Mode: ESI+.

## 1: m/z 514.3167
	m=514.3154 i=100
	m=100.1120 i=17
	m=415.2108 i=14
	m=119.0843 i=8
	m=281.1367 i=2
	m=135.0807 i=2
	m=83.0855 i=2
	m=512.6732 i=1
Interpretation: Fragments with one fitting formula: 100.1120 C6H14N+, 83.0855 C6H11+. No confident formula. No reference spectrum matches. Eluted at 0.6 min.

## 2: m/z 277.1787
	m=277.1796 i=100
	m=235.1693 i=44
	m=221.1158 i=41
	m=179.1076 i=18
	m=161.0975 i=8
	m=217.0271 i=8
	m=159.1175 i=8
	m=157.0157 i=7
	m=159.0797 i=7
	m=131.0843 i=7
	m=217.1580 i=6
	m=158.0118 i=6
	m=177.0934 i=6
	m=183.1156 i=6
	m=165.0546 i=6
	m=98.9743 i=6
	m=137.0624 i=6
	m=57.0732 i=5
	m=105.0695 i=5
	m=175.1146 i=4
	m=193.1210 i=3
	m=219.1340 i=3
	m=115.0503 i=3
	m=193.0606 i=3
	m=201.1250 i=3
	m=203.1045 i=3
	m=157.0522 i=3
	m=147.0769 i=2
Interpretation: Composition C17H25O3+; not identified further. This scan alone may not settle the call. Eluted at 1.1 min.

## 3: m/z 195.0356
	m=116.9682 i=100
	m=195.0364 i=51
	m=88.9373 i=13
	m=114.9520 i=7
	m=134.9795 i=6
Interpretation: Reads as inorganic or metal-containing ion. (p = 0.80). Eluted at 1.2 min.

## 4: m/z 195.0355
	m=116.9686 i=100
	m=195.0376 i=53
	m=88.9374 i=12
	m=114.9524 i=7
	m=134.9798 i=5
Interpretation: Reads as inorganic or metal-containing ion. (p = 0.80). Eluted at 1.4 min.

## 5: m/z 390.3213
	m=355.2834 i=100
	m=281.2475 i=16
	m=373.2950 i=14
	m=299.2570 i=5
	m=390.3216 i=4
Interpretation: Ion C21H44NO5+, likely [M+NH4]+ of C21H40O5; structure open. (p = 0.99). Eluted at 1.4 min.
Annotated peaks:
- m/z 281.2475 C18H33O2+
- m/z 299.2570 C18H35O3+
- m/z 355.2834 C21H39O4+
- m/z 373.2950 C21H41O5+
- m/z 390.3216 precursor

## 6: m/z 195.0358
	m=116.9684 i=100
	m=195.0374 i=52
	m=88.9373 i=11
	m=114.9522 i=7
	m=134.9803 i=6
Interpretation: Reads as inorganic or metal-containing ion. (p = 0.80). Eluted at 1.6 min.

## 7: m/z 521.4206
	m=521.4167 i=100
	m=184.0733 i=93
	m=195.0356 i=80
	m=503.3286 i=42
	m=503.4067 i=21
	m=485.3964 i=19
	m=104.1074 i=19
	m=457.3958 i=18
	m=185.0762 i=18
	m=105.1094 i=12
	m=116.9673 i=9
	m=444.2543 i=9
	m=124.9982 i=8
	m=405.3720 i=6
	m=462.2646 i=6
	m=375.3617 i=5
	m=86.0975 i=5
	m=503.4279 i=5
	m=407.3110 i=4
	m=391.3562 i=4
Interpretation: Fragments with one fitting formula: 104.1074 C5H14NO+, 86.0975 C5H12N+. Possible markers: 104.1074 (choline). No confident formula. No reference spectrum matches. Eluted at 1.6 min.

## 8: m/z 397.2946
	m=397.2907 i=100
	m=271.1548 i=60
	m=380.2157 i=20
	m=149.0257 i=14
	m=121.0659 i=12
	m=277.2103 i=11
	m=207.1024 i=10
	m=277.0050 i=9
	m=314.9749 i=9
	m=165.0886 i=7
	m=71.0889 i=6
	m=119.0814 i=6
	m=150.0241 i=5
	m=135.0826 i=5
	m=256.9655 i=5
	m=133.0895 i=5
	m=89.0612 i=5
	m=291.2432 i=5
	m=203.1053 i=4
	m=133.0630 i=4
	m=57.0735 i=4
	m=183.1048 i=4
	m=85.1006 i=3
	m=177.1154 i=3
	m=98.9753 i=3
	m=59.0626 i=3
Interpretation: Fragments with one fitting formula: 121.0659 C8H9O+, 119.0814 C4H11N2O2+, 85.1006 C6H13+. No confident formula. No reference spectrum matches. Eluted at 1.6 min.

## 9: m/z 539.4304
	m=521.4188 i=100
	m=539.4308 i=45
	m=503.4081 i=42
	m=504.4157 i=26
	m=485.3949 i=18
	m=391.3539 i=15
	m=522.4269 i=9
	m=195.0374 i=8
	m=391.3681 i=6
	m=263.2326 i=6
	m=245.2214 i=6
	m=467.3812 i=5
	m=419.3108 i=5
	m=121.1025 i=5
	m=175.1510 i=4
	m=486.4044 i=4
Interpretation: Neutral losses: H2O to 521.4188, 2 H2O to 503.4081. No confident formula. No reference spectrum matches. Eluted at 1.7 min.

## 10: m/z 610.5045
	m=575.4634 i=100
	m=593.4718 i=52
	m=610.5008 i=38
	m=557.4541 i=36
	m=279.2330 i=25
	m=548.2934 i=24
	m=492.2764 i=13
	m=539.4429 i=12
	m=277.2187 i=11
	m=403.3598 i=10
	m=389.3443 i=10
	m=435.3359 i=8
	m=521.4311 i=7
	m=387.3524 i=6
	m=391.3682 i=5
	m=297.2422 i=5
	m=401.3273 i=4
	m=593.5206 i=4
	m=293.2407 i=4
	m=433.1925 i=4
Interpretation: Composition C36H68NO6+; not identified further. This scan alone may not settle the call. Eluted at 2.1 min.

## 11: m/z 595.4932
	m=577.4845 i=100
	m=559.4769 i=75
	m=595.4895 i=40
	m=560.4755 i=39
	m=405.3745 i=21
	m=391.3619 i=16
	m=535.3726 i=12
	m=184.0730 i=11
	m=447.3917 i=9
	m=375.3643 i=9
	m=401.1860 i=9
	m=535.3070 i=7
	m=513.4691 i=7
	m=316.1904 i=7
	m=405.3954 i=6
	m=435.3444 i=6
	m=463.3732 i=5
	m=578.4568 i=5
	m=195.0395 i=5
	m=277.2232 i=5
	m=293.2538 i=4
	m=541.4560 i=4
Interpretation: Composition C36H67O6+; not identified further. This scan alone may not settle the call. Eluted at 2.2 min.

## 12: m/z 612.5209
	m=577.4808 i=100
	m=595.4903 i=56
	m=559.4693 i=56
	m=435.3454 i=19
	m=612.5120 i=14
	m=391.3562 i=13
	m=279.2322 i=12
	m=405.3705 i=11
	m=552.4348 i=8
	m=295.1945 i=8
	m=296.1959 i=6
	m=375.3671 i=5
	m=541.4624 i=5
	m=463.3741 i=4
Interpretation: Ion C36H70NO6+, likely [M+NH4]+ of C36H66O6; structure open. (p = 0.86). Eluted at 2.3 min.
Annotated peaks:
- m/z 279.2322 C18H31O2+
- m/z 391.3562 C26H47O2+
- m/z 541.4624 C36H61O3+
- m/z 559.4693 C36H63O4+
- m/z 577.4808 C36H65O5+
- m/z 595.4903 C36H67O6+

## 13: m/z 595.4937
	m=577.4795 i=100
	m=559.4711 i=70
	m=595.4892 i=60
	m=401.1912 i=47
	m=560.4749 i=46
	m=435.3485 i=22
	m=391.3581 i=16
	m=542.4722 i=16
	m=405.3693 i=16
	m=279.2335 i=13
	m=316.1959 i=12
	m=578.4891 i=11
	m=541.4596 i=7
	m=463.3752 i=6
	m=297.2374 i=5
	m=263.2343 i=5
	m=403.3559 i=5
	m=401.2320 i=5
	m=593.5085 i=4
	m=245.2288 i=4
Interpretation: Ion C36H67O6+, likely [M+H]+ of C36H66O6; structure open. Eluted at 2.5 min.

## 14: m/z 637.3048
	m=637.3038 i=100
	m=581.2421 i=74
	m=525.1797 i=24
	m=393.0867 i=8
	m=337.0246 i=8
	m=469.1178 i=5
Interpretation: Best ion formula, uncertain: C33H51O8P2+. Another ion of the same compound would help confirm this. (p = 0.76). Eluted at 2.7 min.
Annotated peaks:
- m/z 393.0867 C15H23O8P2+
- m/z 469.1178 C21H27O8P2+
- m/z 525.1797 C25H35O8P2+
- m/z 581.2421 C29H43O8P2+
- m/z 637.3038 precursor

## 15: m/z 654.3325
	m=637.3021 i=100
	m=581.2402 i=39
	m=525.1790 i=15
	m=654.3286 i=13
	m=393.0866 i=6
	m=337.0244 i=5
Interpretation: Tentatively CC(C)(C)c1ccc(OP2(=O)OCC3(CO2)COP(=O)(Oc2ccc(C(C)(C)C)cc2C(C)(C)C)OC3)c(C(C)(C)C)c1 (C33H50O8P2, [M+NH4]+). (p = 0.63). Eluted at 2.7 min.
Chance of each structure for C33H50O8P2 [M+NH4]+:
- CC(C)(C)c1ccc(OP2(=O)OCC3(CO2)COP(=O)(Oc2ccc(C(C)(C)C)cc2C(C)(C)C)OC3)c(C(C)(C)C)c1 (63%)
- something else (37%)
Annotated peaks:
- m/z 393.0866 C15H23O8P2+
- m/z 525.1790 C25H35O8P2+
- m/z 581.2402 C29H43O8P2+
- m/z 637.3021 C33H51O8P2+
- m/z 654.3286 precursor

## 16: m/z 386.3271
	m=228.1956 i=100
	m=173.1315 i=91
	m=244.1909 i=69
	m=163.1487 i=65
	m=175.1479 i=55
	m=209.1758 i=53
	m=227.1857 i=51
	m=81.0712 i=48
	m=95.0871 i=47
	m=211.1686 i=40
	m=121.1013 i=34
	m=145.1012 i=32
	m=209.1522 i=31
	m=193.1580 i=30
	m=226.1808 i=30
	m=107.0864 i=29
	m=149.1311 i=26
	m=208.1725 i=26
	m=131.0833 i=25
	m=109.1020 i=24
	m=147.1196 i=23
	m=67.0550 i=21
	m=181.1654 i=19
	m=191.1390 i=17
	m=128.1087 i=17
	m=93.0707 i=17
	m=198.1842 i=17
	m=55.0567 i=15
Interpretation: Best ion formula, uncertain: C22H44NO4+. Another ion of the same compound would help confirm this. (p = 0.55). Eluted at 3.1 min.
Annotated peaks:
- m/z 67.0550 C5H7+
- m/z 93.0707 C7H9+
- m/z 107.0864 C8H11+
- m/z 109.1020 C8H13+
- m/z 121.1013 C9H13+
- m/z 145.1012 C11H13+
- m/z 163.1487 C12H19+
- m/z 175.1479 C13H19+
- m/z 193.1580 C13H21O+
- m/z 198.1842 C12H24NO+
- m/z 211.1686 C13H23O2+
- m/z 226.1808 C13H24NO2+
- m/z 228.1956 C13H26NO2+
- m/z 244.1909 C13H26NO3+

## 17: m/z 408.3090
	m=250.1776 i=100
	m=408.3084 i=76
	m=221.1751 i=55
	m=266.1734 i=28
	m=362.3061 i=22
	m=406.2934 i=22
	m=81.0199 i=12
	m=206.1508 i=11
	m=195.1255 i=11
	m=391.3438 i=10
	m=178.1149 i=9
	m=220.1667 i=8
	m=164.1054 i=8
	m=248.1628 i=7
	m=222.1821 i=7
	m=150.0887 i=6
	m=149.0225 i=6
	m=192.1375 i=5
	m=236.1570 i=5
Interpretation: Composition C24H42NO4+; not identified further. This scan alone may not settle the call. Eluted at 3.1 min.

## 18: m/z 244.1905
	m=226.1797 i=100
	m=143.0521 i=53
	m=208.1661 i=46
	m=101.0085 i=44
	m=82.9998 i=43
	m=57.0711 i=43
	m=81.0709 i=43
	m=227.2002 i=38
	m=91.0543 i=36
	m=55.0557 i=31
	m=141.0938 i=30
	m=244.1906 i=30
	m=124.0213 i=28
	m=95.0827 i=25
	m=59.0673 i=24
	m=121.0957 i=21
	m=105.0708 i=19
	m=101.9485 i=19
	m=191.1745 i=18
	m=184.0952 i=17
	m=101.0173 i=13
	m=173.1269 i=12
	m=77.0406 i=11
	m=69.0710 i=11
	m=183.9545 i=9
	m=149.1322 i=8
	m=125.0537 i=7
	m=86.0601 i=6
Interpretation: Composition C13H26NO3+; not identified further. Eluted at 3.2 min.

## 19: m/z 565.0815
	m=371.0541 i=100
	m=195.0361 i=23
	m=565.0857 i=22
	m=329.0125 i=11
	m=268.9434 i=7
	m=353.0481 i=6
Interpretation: Tentative formulas, best first: C16H27N2O16P2+ (100% of fragment height). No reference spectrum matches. Eluted at 3.2 min.

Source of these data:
Source: Homo sapiens
Clinical group: healthy control
Method: positive mode QTOF
Material: fasted plasma
Study: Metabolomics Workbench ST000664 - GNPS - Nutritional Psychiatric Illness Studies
Keywords: Metabolomics Workbench, ST000664, MS analysis
